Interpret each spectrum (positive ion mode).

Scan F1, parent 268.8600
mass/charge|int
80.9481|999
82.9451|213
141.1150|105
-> Likely inorganic or metal-containing ion. Observed at 0.5 min.

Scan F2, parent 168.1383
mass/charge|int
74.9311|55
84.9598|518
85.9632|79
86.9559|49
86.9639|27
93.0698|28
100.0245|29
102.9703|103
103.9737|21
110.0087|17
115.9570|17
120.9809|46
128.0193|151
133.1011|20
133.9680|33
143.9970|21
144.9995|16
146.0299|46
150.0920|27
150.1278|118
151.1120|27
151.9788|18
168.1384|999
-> The ion is C10H18NO+. Observed at 0.5 min.

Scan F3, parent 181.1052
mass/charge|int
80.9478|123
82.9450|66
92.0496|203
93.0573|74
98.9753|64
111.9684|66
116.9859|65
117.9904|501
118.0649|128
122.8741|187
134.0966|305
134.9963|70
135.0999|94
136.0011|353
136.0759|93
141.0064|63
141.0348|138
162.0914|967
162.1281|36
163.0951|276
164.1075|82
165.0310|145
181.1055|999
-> The ion is C10H14NO2+. What was isolated is the M+1 isotope of that ion. Observed at 0.5 min.

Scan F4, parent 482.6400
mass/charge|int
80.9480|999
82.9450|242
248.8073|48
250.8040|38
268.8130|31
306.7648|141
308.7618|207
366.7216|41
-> Likely inorganic or metal-containing ion. Observed at 0.6 min.

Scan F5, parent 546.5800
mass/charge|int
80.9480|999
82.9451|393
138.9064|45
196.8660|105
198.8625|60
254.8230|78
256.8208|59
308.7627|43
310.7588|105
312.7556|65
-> Likely inorganic or metal-containing ion. Observed at 0.6 min.

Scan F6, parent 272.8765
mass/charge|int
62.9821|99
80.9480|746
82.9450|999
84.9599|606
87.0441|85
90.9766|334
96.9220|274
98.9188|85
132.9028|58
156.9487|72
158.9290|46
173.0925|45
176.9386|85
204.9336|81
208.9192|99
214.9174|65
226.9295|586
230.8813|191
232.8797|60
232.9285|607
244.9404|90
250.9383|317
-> Likely inorganic or metal-containing ion. Observed at 0.7 min.

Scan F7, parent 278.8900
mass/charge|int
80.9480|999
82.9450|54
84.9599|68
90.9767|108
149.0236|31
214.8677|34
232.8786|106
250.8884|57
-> Likely inorganic or metal-containing ion. Observed at 0.9 min.

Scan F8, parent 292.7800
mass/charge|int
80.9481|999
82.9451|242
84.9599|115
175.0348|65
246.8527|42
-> Likely inorganic or metal-containing ion. Observed at 0.9 min.

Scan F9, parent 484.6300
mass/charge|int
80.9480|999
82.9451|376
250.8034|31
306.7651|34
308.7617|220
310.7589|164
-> Likely inorganic or metal-containing ion. Observed at 1.0 min.

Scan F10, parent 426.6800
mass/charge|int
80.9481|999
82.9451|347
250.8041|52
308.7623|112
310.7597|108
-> Likely inorganic or metal-containing ion. Observed at 1.1 min.

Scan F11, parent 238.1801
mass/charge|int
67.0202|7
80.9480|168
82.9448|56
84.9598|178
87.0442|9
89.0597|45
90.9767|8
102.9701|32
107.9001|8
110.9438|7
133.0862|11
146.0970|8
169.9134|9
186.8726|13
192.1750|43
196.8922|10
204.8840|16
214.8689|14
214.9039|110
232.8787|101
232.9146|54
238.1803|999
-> Mass differences fit CH2O2 to 192.1750. Low-mass fragments fit 89.0597 C4H9O2+, 87.0442 C4H7O2+. Commonly read as 89.0597 (polyethylene glycol unit), though other structures fit. Observed at 1.2 min.

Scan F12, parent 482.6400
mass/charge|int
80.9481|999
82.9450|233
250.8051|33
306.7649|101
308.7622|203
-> Likely inorganic or metal-containing ion. Observed at 1.2 min.

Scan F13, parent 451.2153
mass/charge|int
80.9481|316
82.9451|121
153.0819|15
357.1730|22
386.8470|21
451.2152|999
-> The ion is C19H32N4NaO7+. This ion alone may not settle the call. Observed at 1.5 min.

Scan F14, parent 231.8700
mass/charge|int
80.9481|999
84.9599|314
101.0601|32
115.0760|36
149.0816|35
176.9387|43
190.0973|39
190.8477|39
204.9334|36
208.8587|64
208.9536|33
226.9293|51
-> Likely inorganic or metal-containing ion. Observed at 1.6 min.

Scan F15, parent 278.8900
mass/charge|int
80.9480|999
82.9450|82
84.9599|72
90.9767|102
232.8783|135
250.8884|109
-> Likely inorganic or metal-containing ion. Observed at 1.6 min.

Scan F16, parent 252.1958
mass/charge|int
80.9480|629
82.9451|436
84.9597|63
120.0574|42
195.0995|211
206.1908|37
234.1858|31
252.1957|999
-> Tentative composition C15H26NO2+. This ion alone may not settle the call. Some main peaks are unassigned, so the spectrum may be mixed. Observed at 1.8 min.

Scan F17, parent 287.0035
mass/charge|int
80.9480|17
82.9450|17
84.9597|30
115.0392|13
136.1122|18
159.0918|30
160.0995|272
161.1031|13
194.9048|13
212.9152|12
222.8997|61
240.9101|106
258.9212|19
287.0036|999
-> Unassigned. Observed at 1.9 min.

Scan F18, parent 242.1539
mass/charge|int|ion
62.0605|32|
80.9481|99|
91.0543|999|C7H7+
102.0914|170|C5H12NO+
120.0808|60|C8H10N+
123.1169|57|C9H15+
193.1389|44|
197.0124|108|
215.0218|49|
242.1542|969|C16H20NO+ (precursor)
-> Tentative composition C16H20NO+. This ion alone may not settle the call. Observed at 2.1 min.

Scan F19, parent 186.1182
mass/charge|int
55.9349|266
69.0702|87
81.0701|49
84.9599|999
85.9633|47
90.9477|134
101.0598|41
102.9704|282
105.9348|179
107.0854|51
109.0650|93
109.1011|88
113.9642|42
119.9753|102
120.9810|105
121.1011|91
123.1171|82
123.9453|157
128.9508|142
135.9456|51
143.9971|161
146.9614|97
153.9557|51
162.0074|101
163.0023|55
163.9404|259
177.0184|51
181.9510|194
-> Low-mass fragments fit 123.1171 C9H15+, 109.1011 C8H13+. Observed at 2.2 min.

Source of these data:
Source given for the study: environmental samples
Mass spectrometer: Q Exactive
Preparation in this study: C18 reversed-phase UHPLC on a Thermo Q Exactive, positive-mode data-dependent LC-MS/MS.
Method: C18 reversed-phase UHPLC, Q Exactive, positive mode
Study: EMP 500 Metabolomics
